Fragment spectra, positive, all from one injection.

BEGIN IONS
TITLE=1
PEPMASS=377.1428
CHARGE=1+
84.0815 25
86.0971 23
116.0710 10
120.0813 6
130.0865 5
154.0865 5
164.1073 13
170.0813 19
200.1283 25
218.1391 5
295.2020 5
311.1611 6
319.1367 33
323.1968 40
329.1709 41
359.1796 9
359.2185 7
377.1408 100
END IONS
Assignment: Low-mass fragments fit 164.1073 C10H14NO+, 154.0865 C8H12NO2+, 130.0865 C6H12NO2+, 120.0813 C8H10N+, 116.0710 C5H10NO2+, 86.0971 C5H12N+, 84.0815 C5H10N+. Often a marker: 120.0813 (phenylalanine immonium), 86.0971 (leucine or isoleucine immonium), 84.0815 (lysine or pipecolate immonium); isomers are possible. Eluted at 3.3 min.

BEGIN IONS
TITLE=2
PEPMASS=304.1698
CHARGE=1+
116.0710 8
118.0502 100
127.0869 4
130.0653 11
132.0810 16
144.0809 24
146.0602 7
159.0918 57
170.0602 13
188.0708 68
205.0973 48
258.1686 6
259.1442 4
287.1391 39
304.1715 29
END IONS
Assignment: Low-mass fragments fit 144.0809 C10H10N+, 132.0810 C9H10N+, 130.0653 C9H8N+, 118.0502 C4H8NO3+, 116.0710 C5H10NO2+. Eluted at 3.3 min.

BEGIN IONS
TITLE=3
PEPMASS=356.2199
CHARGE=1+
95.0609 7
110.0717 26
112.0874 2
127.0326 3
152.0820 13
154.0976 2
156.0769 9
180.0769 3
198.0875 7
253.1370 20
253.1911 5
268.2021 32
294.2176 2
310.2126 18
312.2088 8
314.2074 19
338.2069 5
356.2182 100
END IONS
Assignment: Tentative composition C17H30N3O5+. (p = 0.60). Eluted at 3.3 min.
Peaks:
  95.0609 = C5H7N2+
  110.0717 = C5H8N3+
  112.0874 = C5H10N3+
  152.0820 = C7H10N3O+
  154.0976 = C7H12N3O+
  156.0769 = C6H10N3O2+
  180.0769 = C8H10N3O2+
  198.0875 = C8H12N3O3+
  253.1911 = C14H25N2O2+
  268.2021 = C14H26N3O2+ (C3H4O3 lost)
  294.2176 = C16H28N3O2+ (CH2O3 lost)
  310.2126 = C16H28N3O3+ (CH2O2 lost)
  314.2074 = C15H28N3O4+ (C2H2O lost)
  338.2069 = C17H28N3O4+ (H2O lost)
  356.2182 = C17H30N3O5+ precursor
Candidates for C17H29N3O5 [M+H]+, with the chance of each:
  N(alpha)-acetyl-N(tele)-(1,4-dihydroxynonan-3-yl)-histidine, CCCCCC(O)C(CCO)n1cnc(CC(NC(C)=O)C(=O)O)c1: 41%
  other: 59%

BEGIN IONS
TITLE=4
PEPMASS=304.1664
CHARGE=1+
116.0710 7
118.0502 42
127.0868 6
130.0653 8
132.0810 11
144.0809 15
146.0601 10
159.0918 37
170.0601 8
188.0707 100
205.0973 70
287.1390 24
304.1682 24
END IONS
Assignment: [M+H]+ of C16H21N3O3; probably Val-trp, CC(C)C(N)C(=O)NC(Cc1c[nH]c2ccccc12)C(=O)O or a near isomer. Class: Carboxylic acids and derivatives. (p = 0.75). Eluted at 3.3 min.
Peaks:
  116.0710 = C5H10NO2+
  118.0502 = C4H8NO3+
  127.0868 = C6H11N2O+
  130.0653 = C9H8N+
  132.0810 = C9H10N+
  144.0809 = C10H10N+
  146.0601 = C9H8NO+
  159.0918 = C10H11N2+
  170.0601 = C11H8NO+
  188.0707 = C11H10NO2+
  205.0973 = C11H13N2O2+ (C5H9NO lost)
  287.1390 = C16H19N2O3+ (NH3 lost)
  304.1682 = C16H22N3O3+ precursor
Candidates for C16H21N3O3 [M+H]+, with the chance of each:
  Val-trp, CC(C)C(N)C(=O)NC(Cc1c[nH]c2ccccc12)C(=O)O: 25%
  tryptophylvaline, CC(C)C(NC(=O)C(N)Cc1c[nH]c2ccccc12)C(=O)O: 9%
  other: 66%

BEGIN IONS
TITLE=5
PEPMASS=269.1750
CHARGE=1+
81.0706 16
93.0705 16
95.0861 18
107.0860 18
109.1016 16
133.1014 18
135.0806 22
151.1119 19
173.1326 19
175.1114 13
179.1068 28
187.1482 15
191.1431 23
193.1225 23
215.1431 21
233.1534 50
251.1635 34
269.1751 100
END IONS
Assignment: Ion C15H25O4+, likely [M+H]+ of C15H24O4; structure open. (p = 0.89). Eluted at 3.3 min.
Peaks:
  81.0706 = C6H9+
  93.0705 = C7H9+
  95.0861 = C7H11+
  107.0860 = C8H11+
  109.1016 = C8H13+
  133.1014 = C10H13+
  135.0806 = C9H11O+
  151.1119 = C10H15O+
  173.1326 = C13H17+ (C2H8O4 lost)
  175.1114 = C12H15O+ (C3H10O3 lost)
  179.1068 = C11H15O2+ (C4H10O2 lost)
  187.1482 = C14H19+ (CH6O4 lost)
  191.1431 = C13H19O+ (C2H6O3 lost)
  193.1225 = C12H17O2+ (C3H8O2 lost)
  215.1431 = C15H19O+ (3 H2O lost)
  233.1534 = C15H21O2+ (2 H2O lost)
  269.1751 = C15H25O4+ precursor
Candidates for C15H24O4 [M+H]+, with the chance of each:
  Deoxydihydro-artemisinin, CC1CCC2C(C)C(O)OC3OC4(C)CCC1C32O4: 7%
  CC1CCC2C(C)COC3OC4(C)CCC1C32OO4: 3%
  other: 90%

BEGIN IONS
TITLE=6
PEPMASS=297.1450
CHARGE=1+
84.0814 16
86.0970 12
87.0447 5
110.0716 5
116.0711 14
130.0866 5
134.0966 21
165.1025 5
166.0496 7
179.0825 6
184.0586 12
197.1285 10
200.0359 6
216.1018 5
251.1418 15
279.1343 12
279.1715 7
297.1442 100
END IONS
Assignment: Neutral losses: H2O to 279.1343, C5H8O4 to 165.1025. Low-mass fragments fit 165.1025 C9H13N2O+, 134.0966 C9H12N+, 130.0866 C6H12NO2+, 116.0711 C5H10NO2+, 110.0716 C5H8N3+, 87.0447 C4H7O2+, 86.0970 C5H12N+, 84.0814 C5H10N+. Often a marker: 110.0716 (histidine immonium), 86.0970 (leucine or isoleucine immonium), 84.0814 (lysine or pipecolate immonium); isomers are possible. Eluted at 3.3 min.

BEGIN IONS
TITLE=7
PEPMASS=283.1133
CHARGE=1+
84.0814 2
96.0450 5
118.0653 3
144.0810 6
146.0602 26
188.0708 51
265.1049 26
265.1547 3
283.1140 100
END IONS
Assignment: Low-mass fragments fit 96.0450 C5H6NO+. Eluted at 3.3 min.

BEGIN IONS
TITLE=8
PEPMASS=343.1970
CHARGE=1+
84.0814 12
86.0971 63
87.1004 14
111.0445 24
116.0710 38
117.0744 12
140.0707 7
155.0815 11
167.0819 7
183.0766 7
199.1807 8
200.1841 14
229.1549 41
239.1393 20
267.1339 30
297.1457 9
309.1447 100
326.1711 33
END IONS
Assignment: Tentative composition C15H27N4O5+. Another ion of the same compound would help confirm this. (p = 0.52). Eluted at 3.3 min.
Peaks:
  84.0814 = C5H10N+
  86.0971 = C5H12N+
  111.0445 = C6H7O2+
  116.0710 = C5H10NO2+
  140.0707 = C7H10NO2+
  155.0815 = C7H11N2O2+
  167.0819 = C8H11N2O2+
  183.0766 = C8H11N2O3+
  199.1807 = C11H23N2O+
  229.1549 = C11H21N2O3+
  239.1393 = C12H19N2O3+
  267.1339 = C13H19N2O4+ (C2H8N2O lost)
  297.1457 = C14H21N2O5+ (CH6N2 lost)
  326.1711 = C15H24N3O5+ (NH3 lost)

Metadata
Source: Mus musculus
Instrument: Q Exactive
Preparation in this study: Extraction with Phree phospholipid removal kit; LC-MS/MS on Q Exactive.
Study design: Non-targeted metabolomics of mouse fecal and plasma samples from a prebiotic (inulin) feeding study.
Extract: Phree phospholipid removal kit
Treatment: inulin prebiotic
Material: feces
Study: Plasma and Fecal Samples
